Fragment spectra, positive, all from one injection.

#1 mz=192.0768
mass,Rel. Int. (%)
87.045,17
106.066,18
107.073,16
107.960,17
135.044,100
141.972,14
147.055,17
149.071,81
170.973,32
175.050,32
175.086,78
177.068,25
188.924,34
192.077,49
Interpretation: C9H10N3O2+; most likely C9H9N3O2 as [M+H]+. No structure assigned. (p = 0.88). RT = 0.6 min.
Fragment ions: 192.077 precursor; 175.050 C9H7N2O2+ loss of NH3; 149.071 C8H9N2O+ loss of HNCO; 147.055 C8H7N2O+ loss of CH3NO; 135.044 C8H7O2+ loss of CH3N3; 107.073 C7H9N+•; 106.066 C7H8N+ loss of C2H2N2O2; 87.045 C4H7O2+

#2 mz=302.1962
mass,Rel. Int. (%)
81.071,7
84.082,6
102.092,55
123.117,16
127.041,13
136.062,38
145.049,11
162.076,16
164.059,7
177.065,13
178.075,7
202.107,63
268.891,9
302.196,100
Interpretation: C15H28NO5+; most likely C15H27NO5 as [M+H]+. No structure assigned. This scan alone may not settle the call. (p = 0.75). RT = 0.6 min.
Possible structures for C15H27NO5 [M+H]+ (probability): CC1(C)CC(O)CC(C)(C)N1CCOC(=O)CCC(=O)O, p=0.42; not listed, p=0.58
Fragment ions: 302.196 precursor; 202.107 C9H16NO4+; 162.076 C6H12NO4+; 145.049 C6H9O4+; 136.062 C4H10NO4+; 123.117 C9H15+; 102.092 C5H12NO+; 84.082 C5H10N+; 81.071 C6H9+

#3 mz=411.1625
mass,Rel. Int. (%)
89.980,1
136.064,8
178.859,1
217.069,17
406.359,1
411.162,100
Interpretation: [M+Na]+ of C18H28O9; best candidate, uncertain: 1,4,7,14,17-pentaoxacyclotricosane-8,13,18,23-tetrone, O=C1CCCCC(=O)OCCOC(=O)CCCCC(=O)OCCOCCO1. Another ion of the same compound would help confirm this. (p = 0.60). RT = 0.6 min.
Fragment ions: 411.162 precursor; 217.069 C7H14NaO6+

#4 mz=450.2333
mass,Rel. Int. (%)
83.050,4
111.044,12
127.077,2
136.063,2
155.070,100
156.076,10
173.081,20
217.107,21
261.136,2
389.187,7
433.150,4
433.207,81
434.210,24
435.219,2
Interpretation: Likely 1,4,7,14,17,20-hexaoxacyclohexacosane-8,13,21,26-tetrone, O=C1CCCCC(=O)OCCOCCOC(=O)CCCCC(=O)OCCOCCO1 (C20H32O10, [M+NH4]+). Likely class: Carboxylic acids and derivatives. (p = 0.74). RT = 0.6 min.
Possible structures for C20H32O10 [M+NH4]+ (probability): 1,4,7,14,17,20-hexaoxacyclohexacosane-8,13,21,26-tetrone, O=C1CCCCC(=O)OCCOCCOC(=O)CCCCC(=O)OCCOCCO1, p=0.74; not listed, p=0.26
Fragment ions: 433.207 C20H33O10+ loss of NH3; 217.107 C10H17O5+; 111.044 C6H7O2+

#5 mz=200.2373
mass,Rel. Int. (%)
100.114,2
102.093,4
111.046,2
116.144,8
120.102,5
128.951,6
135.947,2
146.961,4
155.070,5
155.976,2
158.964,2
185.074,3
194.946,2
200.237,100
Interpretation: The ion is C13H30N+. RT = 0.6 min

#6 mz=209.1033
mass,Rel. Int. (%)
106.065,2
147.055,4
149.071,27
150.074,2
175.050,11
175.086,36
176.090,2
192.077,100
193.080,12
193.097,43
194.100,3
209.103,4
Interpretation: C9H13N4O2+; most likely C9H12N4O2 as [M+H]+. No structure assigned. (p = 0.72). RT = 0.6 min.
Possible structures for C9H12N4O2 [M+H]+ (probability): [3-(carbamoylamino)-4-methylphenyl]urea, Cc1ccc(NC(N)=O)cc1NC(N)=O, p=0.41; [3-(carbamoylamino)-2-methylphenyl]urea, Cc1c(NC(N)=O)cccc1NC(N)=O, p=0.03; not listed, p=0.56
Fragment ions: 209.103 precursor; 192.077 C9H10N3O2+ loss of NH3; 149.071 C8H9N2O+ loss of CH4N2O; 147.055 C8H7N2O+ loss of CH6N2O

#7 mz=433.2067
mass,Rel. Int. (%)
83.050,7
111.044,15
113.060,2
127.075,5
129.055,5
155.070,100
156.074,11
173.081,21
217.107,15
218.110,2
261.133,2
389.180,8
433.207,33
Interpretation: [M+H]+ of C20H32O10; best candidate, uncertain: 1,4,7,14,17,20-hexaoxacyclohexacosane-8,13,21,26-tetrone, O=C1CCCCC(=O)OCCOCCOC(=O)CCCCC(=O)OCCOCCO1. (p = 0.67). RT = 0.6 min.
Possible structures for C20H32O10 [M+H]+ (probability): 1,4,7,14,17,20-hexaoxacyclohexacosane-8,13,21,26-tetrone, O=C1CCCCC(=O)OCCOCCOC(=O)CCCCC(=O)OCCOCCO1, p=0.67; not listed, p=0.33
Fragment ions: 433.207 precursor; 389.180 C18H29O9+ loss of C2H4O; 217.107 C10H17O5+; 129.055 C6H9O3+; 127.075 C7H11O2+; 111.044 C6H7O2+; 83.050 C5H7O+

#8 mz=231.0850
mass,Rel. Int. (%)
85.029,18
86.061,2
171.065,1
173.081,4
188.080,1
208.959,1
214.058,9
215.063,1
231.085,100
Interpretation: C9H12N4NaO2+; most likely C9H12N4O2 as [M+Na]+. No structure assigned. This scan alone may not settle the call. (p = 0.79). RT = 0.7 min.
Fragment ions: 231.085 precursor; 214.058 C9H9N3NaO2+ loss of NH3; 188.080 C8H11N3NaO+ loss of HNCO; 86.061 C4H8NO+; 85.029 C4H5O2+

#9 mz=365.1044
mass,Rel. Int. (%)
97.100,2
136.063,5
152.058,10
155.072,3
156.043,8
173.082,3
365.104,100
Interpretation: Tentative composition C12H22NaO11+. This scan alone may not settle the call. RT = 0.7 min

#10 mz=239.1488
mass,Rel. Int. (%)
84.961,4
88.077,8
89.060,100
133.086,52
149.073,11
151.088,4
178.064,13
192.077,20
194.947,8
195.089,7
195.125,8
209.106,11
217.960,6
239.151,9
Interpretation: [M+H]+ of C10H22O6; probably pentaethylene glycol, OCCOCCOCCOCCOCCO or a near isomer. Likely class: Organooxygen compounds. (p = 0.75). RT = 0.7 min.
Possible structures for C10H22O6 [M+H]+ (probability): pentaethylene glycol, OCCOCCOCCOCCOCCO, p=0.43; not listed, p=0.57
Fragment ions: 239.151 precursor; 89.060 C4H9O2+

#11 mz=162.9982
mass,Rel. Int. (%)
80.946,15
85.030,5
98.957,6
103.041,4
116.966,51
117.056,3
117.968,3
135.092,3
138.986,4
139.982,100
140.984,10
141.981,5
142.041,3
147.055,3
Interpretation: Reads as inorganic or metal-containing ion. (p = 0.80). RT = 0.7 min

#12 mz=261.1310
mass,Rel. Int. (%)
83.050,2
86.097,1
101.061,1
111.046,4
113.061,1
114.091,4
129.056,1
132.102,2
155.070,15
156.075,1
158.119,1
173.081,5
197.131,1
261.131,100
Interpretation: [M+Na]+ of C10H22O6; probably pentaethylene glycol, OCCOCCOCCOCCOCCO or a near isomer. Another ion of the same compound would help confirm this. (p = 0.70). RT = 0.7 min.
Fragment ions: 261.131 precursor; 101.061 C5H9O2+; 83.050 C5H7O+

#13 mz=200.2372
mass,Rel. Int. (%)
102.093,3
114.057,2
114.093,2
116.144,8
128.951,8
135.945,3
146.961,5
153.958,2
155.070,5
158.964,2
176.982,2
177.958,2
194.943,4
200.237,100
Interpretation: Tentative composition C13H30N+. RT = 0.7 min

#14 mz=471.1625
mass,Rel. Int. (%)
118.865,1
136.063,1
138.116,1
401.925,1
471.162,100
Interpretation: The ion is C20H32KO10+. Another ion of the same compound would help confirm this. RT = 0.7 min

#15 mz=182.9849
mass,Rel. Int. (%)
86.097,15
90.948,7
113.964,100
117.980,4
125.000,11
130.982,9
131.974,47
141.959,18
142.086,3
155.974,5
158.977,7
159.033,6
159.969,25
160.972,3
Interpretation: Reads as inorganic or metal-containing ion. (p = 0.80). RT = 0.7 min

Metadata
Organism: Homo sapiens
MS platform: Q Exactive
Study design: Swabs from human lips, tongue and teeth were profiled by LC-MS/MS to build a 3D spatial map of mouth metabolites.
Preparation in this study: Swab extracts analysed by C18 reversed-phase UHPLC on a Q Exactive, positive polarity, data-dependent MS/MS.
Method: C18 RP-UHPLC, Q Exactive, positive mode
Material: mouth swab
Data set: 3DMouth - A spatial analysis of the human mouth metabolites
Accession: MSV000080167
